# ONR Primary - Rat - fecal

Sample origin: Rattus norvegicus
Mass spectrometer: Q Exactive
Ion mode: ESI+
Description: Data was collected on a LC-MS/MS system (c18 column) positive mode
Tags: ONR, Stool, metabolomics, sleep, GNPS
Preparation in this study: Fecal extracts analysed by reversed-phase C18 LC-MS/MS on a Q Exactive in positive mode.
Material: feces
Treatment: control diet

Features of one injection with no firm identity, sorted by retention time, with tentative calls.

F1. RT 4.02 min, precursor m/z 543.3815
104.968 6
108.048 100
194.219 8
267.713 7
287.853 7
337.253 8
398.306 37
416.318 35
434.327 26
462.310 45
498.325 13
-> Best ion formula, uncertain: C29H55N2O5S+.
Peak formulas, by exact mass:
498.325: C27H48NO5S+
434.327: C26H44NO4+
416.318: C26H42NO3+
398.306: C26H40NO2+
337.253: C16H37N2O3S+
108.048: C3H10NOS+

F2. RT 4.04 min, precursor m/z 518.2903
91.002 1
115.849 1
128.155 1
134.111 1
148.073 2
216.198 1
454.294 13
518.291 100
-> Best ion formula, uncertain: C27H45NNaO5S+.
Peak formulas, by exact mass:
518.291: C27H45NNaO5S+ (precursor)
454.294: C26H41NNaO4+
148.073: C7H11NNaO+

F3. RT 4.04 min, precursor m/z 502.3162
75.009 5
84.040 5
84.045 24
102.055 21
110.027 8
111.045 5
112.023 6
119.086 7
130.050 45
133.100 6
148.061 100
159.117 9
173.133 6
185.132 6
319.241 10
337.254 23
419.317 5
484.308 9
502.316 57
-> Ion C29H44NO6+, likely [M+H-2H2O]+ of C29H47NO8; structure open. Class: Steroids and steroid derivatives.
Peak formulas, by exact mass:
502.316: C29H44NO6+ (precursor)
484.308: C29H42NO5+
419.317: C26H43O4+
337.254: C24H33O+
185.132: C14H17+
173.133: C13H17+
159.117: C12H15+
148.061: C5H10NO4+
133.100: C10H13+
130.050: C5H8NO3+
119.086: C9H11+
111.045: C6H7O2+
102.055: C4H8NO2+
84.045: C4H6NO+
Ranked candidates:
Glu-aMCA, CC(CCC(=O)NC(CCC(=O)O)C(=O)O)C1CCC2C3C(O)C(O)C4CC(O)CCC4(C)C3CCC12C as [M+H-2H2O]+ (in silico), p=16%
7-oxoglutamylolithochoic acid, CC(CCC(=O)NC(CCC(=O)O)C(=O)O)C1CCC2C3C(=O)CC4CC(O)CCC4(C)C3CCC12C as [M+H-H2O]+, p=7%
something else, p=77%

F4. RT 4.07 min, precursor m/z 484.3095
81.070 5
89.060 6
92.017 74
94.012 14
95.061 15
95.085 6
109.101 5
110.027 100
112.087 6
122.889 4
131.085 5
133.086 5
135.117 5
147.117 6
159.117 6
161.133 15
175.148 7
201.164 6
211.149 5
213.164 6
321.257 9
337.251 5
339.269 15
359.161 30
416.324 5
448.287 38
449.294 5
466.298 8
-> Ion C26H46NO5S+, likely [M+H]+ of C26H45NO5S; structure open. Class: Steroids and steroid derivatives.
Peak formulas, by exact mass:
466.298: C26H44NO4S+
448.287: C26H42NO3S+
339.269: C24H35O+
321.257: C24H33+
213.164: C16H21+
211.149: C16H19+
201.164: C15H21+
175.148: C13H19+
161.133: C12H17+
159.117: C12H15+
147.117: C11H15+
135.117: C10H15+
131.085: C10H11+
110.027: C2H8NO2S+
109.101: C8H13+
95.085: C7H11+
92.017: C2H6NOS+
81.070: C6H9+
Ranked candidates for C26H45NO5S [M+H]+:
CC(CCC(=O)NCCS(=O)O)C1CCC2C3C(O)CC4CC(O)CCC4(C)C3CCC12C (in silico), p=14%
Taurolithocholic acid, CC(CCC(=O)NCCS(=O)(=O)O)C1CCC2C3CCC4CC(O)CCC4(C)C3CCC12C, p=5%
CC(CCC(=O)NCCS(=O)(=O)O)C1CCC2C3C(O)CC4CCCCC4(C)C3CCC12C, p=3%
CC(CCC(=O)NCCS(=O)O)C1CCC2C3CC(O)C4CC(O)CCC4(C)C3CCC12C (in silico), p=3%
something else, p=75%

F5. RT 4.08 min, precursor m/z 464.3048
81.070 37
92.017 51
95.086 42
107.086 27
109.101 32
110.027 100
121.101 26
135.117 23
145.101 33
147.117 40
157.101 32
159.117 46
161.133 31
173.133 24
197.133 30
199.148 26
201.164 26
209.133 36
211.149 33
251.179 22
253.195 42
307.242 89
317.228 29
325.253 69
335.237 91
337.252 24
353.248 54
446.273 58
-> Small ions: 173.133 C13H17+, 161.133 C12H17+, 159.117 C12H15+, 157.101 C12H13+, 147.117 C11H15+, 145.101 C11H13+, 135.117 C10H15+, 121.101 C9H13+, 109.101 C8H13+, 107.086 C8H11+, 95.086 C7H11+, 81.070 C6H9+.

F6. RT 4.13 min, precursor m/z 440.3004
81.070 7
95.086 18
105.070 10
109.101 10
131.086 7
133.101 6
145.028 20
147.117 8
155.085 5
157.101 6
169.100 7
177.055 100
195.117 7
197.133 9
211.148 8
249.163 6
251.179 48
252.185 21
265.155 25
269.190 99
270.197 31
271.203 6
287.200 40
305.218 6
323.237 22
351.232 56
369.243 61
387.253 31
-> Ion C24H42NO6+, likely [M+NH4]+ of C24H38O6; structure open. Class: Steroids and steroid derivatives.
Peak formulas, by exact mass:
387.253: C24H35O4+
369.243: C24H33O3+
351.232: C24H31O2+
323.237: C23H31O+
211.148: C16H19+
197.133: C15H17+
195.117: C15H15+
177.055: C10H9O3+
169.100: C13H13+
157.101: C12H13+
155.085: C12H11+
147.117: C11H15+
145.028: C9H5O2+
133.101: C10H13+
131.086: C10H11+
109.101: C8H13+
105.070: C8H9+
95.086: C7H11+
81.070: C6H9+
Ranked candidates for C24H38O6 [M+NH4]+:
CC(CCC(=O)O)C1CCC2C3C(O)CC4CC(O)CCC4(C)C3C(=O)C(O)C12C, p=5%
CC(CCC(=O)O)C1CCC2C3C(=O)C(O)C4CC(O)CCC4(C)C3CC(O)C12C, p=4%
CC(CCC(=O)O)C1CCC2C3C(O)CC4CC(O)CCC4(C)C3CC(=O)OC12C, p=4%
CC(CCC(=O)O)C1CCC2C3C(O)CC4CC(O)CCC4(C)C3C(O)C(=O)C12C, p=3%
something else, p=84%

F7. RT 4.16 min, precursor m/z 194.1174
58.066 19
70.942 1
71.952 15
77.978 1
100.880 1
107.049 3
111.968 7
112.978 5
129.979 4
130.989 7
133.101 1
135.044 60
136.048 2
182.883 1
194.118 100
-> Ion C11H16NO2+, likely [M]+ of C11H16NO2; structure open.
Peak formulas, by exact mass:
194.118: C11H16NO2+ (precursor)
135.044: C8H7O2+
107.049: C7H7O+
58.066: C3H8N+
Ranked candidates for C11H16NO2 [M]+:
(4-carboxyphenyl)methyl-trimethylazanium, C[N+](C)(C)Cc1ccc(C(=O)O)cc1, p=48%
(3-carboxyphenyl)methyl-trimethylazanium, C[N+](C)(C)Cc1cccc(C(=O)O)c1, p=3%
something else, p=49%

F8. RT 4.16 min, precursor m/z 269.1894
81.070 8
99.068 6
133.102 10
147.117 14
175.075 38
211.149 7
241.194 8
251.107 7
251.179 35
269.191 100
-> Best ion formula, uncertain: C19H25O+.
Peak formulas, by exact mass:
269.191: C19H25O+ (precursor)
251.179: C19H23+
211.149: C16H19+
147.117: C11H15+
133.102: C10H13+
81.070: C6H9+
Ranked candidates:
6-Dehydrotestosterone, CC12CCC(=O)C=C1C=CC1C2CCC2(C)C(O)CCC12 as [M+H-H2O]+, p=12%
androst-5-ene-3,17-dione, CC12CCC3C(CC=C4CC(=O)CCC43C)C1CCC2=O as [M+H-H2O]+, p=4%
C=C1C=C2CCC3C(=CCC4(C)C(=O)CCC34)C2CC1 as [M+H]+, p=4%
something else, p=80%

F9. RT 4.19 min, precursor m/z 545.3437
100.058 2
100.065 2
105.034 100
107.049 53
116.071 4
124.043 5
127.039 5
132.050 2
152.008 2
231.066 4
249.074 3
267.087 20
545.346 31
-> Small ions: 107.049 C7H7O+. Ranked ion formulas (unconfirmed): C28H53N2O4S2+, score 0.36.

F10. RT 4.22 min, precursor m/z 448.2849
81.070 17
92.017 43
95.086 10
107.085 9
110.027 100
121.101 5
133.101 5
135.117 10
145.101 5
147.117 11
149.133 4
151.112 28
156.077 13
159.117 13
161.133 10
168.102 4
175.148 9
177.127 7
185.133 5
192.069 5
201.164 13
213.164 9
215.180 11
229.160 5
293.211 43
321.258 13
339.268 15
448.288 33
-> Best ion formula, uncertain: C26H42NO3S+.
Peak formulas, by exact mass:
448.288: C26H42NO3S+ (precursor)
339.268: C24H35O+
321.258: C24H33+
293.211: C18H29O3+
215.180: C16H23+
213.164: C16H21+
201.164: C15H21+
192.069: C7H14NO3S+
185.133: C14H17+
177.127: C12H17O+
175.148: C13H19+
168.102: C9H14NO2+
161.133: C12H17+
159.117: C12H15+
151.112: C10H15O+
149.133: C11H17+
147.117: C11H15+
145.101: C11H13+
135.117: C10H15+
133.101: C10H13+
121.101: C9H13+
110.027: C2H8NO2S+
107.085: C8H11+
95.086: C7H11+
92.017: C2H6NOS+
81.070: C6H9+

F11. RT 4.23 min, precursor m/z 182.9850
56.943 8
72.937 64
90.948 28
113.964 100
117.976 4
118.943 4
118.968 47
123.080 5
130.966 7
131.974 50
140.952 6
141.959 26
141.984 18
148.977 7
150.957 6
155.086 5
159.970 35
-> Reads as inorganic or metal-containing ion.

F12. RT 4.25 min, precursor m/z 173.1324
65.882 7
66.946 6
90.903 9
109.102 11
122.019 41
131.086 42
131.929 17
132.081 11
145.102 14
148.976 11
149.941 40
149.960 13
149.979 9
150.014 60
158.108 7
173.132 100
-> Ion formula C13H17+; adduct and structure open. A better scan would help confirm this. Some main peaks are unassigned, so the spectrum may be mixed.

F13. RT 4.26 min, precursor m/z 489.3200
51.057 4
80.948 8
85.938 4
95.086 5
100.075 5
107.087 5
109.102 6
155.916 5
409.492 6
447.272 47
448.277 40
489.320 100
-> Ion C27H46NaO6+, likely [M+Na]+ of C27H46O6; structure open.

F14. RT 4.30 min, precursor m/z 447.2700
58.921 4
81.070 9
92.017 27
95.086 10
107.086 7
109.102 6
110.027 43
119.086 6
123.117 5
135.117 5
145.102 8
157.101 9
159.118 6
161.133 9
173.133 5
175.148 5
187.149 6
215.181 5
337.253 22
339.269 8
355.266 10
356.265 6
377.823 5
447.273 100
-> Small ions: 173.133 C13H17+, 161.133 C12H17+, 159.118 C12H15+, 157.101 C12H13+, 145.102 C11H13+, 135.117 C10H15+, 123.117 C9H15+, 119.086 C9H11+, 109.102 C8H13+, 107.086 C8H11+, 95.086 C7H11+, 81.070 C6H9+.

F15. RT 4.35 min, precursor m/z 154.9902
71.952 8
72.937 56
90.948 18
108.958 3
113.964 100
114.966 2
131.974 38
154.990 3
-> Reads as inorganic or metal-containing ion.

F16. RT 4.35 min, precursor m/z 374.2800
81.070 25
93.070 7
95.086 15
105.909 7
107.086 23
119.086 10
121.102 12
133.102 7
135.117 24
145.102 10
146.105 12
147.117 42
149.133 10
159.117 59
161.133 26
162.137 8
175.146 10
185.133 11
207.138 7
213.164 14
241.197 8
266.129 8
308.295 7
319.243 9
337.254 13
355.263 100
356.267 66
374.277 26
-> Small ions: 161.133 C12H17+, 159.117 C12H15+, 149.133 C11H17+, 147.117 C11H15+, 145.102 C11H13+, 135.117 C10H15+, 133.102 C10H13+, 121.102 C9H13+, 119.086 C9H11+, 107.086 C8H11+, 95.086 C7H11+, 93.070 C7H9+, 81.070 C6H9+.

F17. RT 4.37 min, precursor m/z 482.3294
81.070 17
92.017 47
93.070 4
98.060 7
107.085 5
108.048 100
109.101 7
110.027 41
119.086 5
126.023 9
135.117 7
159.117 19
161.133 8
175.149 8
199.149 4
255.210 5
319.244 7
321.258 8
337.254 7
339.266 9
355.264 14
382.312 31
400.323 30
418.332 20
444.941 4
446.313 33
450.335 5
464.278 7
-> Ion C27H48NO4S+, likely [M+H]+ of C27H47NO4S; structure open. Class: Steroids and steroid derivatives. A better scan would help confirm this.
Peak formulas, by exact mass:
418.332: C26H44NO3+
400.323: C26H42NO2+
382.312: C26H40NO+
355.264: C24H35O2+
337.254: C24H33O+
321.258: C24H33+
255.210: C19H27+
199.149: C15H19+
175.149: C13H19+
161.133: C12H17+
159.117: C12H15+
135.117: C10H15+
126.023: C2H8NO3S+
119.086: C9H11+
110.027: C2H8NO2S+
109.101: C8H13+
108.048: C3H10NOS+
107.085: C8H11+
98.060: C5H8NO+
93.070: C7H9+
92.017: C2H6NOS+
81.070: C6H9+
Ranked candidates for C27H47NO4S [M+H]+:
CC(CCC(=O)NCCS(C)=O)C1CCC2C3C(O)CC4CC(O)CCC4(C)C3CCC12C, p=22%
CC(CCC(=O)NCCS(C)=O)C1CCC2C3CCC4CC(O)CCC4(C)C3CC(O)C12C, p=9%
CC(CCC(=O)NCCS(C)=O)C1CCC2C3CC(O)C4CC(O)CCC4(C)C3CCC12C (in silico), p=5%
something else, p=64%

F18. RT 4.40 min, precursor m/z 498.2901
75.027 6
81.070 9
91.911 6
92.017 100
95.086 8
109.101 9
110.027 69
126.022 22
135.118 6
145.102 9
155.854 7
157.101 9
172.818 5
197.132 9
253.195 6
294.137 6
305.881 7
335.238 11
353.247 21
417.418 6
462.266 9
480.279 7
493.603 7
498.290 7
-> Best ion formula, uncertain: C26H44NO6S+. Class: Steroids and steroid derivatives.
Peak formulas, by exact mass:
498.290: C26H44NO6S+ (precursor)
480.279: C26H42NO5S+
462.266: C26H40NO4S+
353.247: C24H33O2+
335.238: C24H31O+
294.137: C12H24NO5S+
253.195: C19H25+
197.132: C15H17+
157.101: C12H13+
145.102: C11H13+
126.022: C2H8NO3S+
110.027: C2H8NO2S+
109.101: C8H13+
95.086: C7H11+
92.017: C2H6NOS+
81.070: C6H9+
75.027: C3H7S+

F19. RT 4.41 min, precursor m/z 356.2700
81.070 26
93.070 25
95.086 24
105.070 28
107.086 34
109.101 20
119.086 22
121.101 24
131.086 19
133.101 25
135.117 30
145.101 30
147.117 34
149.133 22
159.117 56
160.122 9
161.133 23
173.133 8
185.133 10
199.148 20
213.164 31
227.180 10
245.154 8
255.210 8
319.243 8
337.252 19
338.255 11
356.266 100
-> Small ions: 173.133 C13H17+, 161.133 C12H17+, 159.117 C12H15+, 149.133 C11H17+, 147.117 C11H15+, 145.101 C11H13+, 135.117 C10H15+, 133.101 C10H13+, 131.086 C10H11+, 121.101 C9H13+, 119.086 C9H11+, 109.101 C8H13+, 107.086 C8H11+, 105.070 C8H9+, 95.086 C7H11+, 93.070 C7H9+, 81.070 C6H9+. Ranked ion formulas (unconfirmed): C22H34N3O+, score 0.34.
